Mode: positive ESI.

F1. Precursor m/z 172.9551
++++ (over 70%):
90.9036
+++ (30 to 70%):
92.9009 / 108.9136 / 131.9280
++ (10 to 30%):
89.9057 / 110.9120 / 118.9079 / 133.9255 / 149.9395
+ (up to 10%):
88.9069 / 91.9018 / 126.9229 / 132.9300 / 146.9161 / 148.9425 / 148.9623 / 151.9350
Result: Reads as inorganic or metal-containing ion. (p = 0.80). Eluted at 471 s.

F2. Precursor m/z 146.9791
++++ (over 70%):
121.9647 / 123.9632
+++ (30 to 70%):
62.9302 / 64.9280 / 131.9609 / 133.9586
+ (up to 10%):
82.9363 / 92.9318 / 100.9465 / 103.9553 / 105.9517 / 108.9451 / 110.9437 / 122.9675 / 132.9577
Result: Reads as inorganic or metal-containing ion. (p = 0.80). Eluted at 501 s.

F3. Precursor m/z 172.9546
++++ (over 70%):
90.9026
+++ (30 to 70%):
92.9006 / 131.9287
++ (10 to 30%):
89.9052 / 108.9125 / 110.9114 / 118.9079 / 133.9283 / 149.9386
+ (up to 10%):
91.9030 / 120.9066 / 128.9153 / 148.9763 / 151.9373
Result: Reads as inorganic or metal-containing ion. (p = 0.80). Eluted at 501 s.

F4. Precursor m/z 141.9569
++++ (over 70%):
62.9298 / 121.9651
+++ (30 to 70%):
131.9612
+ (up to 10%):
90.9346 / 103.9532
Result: Reads as inorganic or metal-containing ion. (p = 0.80). Eluted at 513 s.

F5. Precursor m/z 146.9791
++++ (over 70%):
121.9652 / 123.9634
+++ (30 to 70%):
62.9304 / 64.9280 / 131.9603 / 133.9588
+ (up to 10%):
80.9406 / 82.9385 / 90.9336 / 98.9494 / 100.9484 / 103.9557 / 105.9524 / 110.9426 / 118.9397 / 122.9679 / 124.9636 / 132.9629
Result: Reads as inorganic or metal-containing ion. (p = 0.80). Eluted at 564 s.

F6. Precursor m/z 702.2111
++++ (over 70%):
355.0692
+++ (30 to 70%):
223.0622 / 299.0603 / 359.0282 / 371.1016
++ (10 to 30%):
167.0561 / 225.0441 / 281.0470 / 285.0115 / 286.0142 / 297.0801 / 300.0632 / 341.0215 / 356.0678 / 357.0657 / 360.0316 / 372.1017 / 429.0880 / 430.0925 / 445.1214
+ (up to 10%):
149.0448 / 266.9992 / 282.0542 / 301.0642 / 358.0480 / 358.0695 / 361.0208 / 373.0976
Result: Reads as siloxane background ion. (p = 0.95). Eluted at 578 s.

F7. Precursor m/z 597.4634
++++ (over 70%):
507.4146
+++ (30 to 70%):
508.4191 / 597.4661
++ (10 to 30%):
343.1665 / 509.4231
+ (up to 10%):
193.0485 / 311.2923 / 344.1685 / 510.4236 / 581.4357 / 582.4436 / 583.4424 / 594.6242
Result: Candidate ion formulas, none certain: C35H66O5P+ (score 0.20, explains 85%). Eluted at 583 s.

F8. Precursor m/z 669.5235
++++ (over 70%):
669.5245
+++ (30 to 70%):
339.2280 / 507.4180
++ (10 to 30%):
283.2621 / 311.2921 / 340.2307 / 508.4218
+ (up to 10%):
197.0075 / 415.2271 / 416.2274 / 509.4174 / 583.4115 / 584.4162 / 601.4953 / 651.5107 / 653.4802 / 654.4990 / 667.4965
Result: Precursor loses H2O to 651.5107. Candidate ion formulas, none certain: C39H74O6P+ (score 0.63, explains 83%). If right, neutral C39H73O6P, [M+H]+. Under C39H74O6P+: main product ions: 651.5107 C39H72O5P+, 601.4953 C35H70O5P+, 583.4115 C33H60O6P+, 507.4180 C28H60O5P+, 339.2280 C16H36O5P+, 311.2921 C20H39O2+, 283.2621 C18H35O2+. Eluted at 586 s.

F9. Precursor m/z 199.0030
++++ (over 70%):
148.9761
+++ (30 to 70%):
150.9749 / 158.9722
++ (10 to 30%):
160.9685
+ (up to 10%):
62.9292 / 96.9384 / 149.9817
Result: Reads as inorganic or metal-containing ion. (p = 0.80). Eluted at 589 s.

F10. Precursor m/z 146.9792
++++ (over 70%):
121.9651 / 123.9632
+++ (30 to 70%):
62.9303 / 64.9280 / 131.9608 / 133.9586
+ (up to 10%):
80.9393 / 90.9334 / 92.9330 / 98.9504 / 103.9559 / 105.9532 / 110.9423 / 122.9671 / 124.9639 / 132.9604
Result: Reads as inorganic or metal-containing ion. (p = 0.80). Eluted at 596 s.

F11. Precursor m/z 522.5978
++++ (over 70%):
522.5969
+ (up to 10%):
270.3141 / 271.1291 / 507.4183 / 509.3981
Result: Ion formula probably C36H76N+. Eluted at 633 s.

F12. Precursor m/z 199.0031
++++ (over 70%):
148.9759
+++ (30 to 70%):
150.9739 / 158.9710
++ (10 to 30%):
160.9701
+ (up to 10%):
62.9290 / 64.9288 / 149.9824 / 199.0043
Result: Reads as inorganic or metal-containing ion. (p = 0.80). Eluted at 648 s.

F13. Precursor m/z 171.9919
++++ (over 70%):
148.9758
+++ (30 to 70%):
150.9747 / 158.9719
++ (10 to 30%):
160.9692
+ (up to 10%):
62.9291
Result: Reads as inorganic or metal-containing ion. (p = 0.80). Eluted at 651 s.

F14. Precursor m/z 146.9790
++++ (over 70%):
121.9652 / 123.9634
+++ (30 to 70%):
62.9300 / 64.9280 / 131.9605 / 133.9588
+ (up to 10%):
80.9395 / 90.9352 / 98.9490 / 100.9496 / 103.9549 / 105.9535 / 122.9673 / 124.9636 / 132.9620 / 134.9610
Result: Reads as inorganic or metal-containing ion. (p = 0.80). Eluted at 658 s.

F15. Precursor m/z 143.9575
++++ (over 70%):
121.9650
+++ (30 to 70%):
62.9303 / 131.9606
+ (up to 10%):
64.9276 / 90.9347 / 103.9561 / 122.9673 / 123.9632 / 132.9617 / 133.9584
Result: Reads as inorganic or metal-containing ion. (p = 0.80). Eluted at 674 s.

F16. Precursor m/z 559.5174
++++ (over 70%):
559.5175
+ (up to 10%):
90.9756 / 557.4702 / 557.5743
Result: Composition C34H68N2NaO2+; not identified further. Another ion of the same compound would help confirm this. Eluted at 679 s.

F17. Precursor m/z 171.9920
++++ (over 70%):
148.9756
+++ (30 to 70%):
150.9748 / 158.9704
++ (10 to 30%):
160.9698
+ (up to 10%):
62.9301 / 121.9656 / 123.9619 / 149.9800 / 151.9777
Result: Reads as inorganic or metal-containing ion. (p = 0.80). Eluted at 681 s.

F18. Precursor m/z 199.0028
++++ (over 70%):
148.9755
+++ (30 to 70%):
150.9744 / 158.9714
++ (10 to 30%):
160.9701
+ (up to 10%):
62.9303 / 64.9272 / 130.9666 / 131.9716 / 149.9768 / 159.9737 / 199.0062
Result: Reads as inorganic or metal-containing ion. (p = 0.80). Eluted at 682 s.

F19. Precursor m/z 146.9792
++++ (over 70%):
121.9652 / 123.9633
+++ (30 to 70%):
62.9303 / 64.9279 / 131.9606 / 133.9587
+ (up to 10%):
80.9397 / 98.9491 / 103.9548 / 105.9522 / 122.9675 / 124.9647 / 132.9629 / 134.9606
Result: Reads as inorganic or metal-containing ion. (p = 0.80). Eluted at 692 s.

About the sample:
Mass spectrometer: impact
Sample metadata: run type: blank; method: C18 RP-UHPLC, Bruker Maxis Impact, positive mode LC-MS/MS
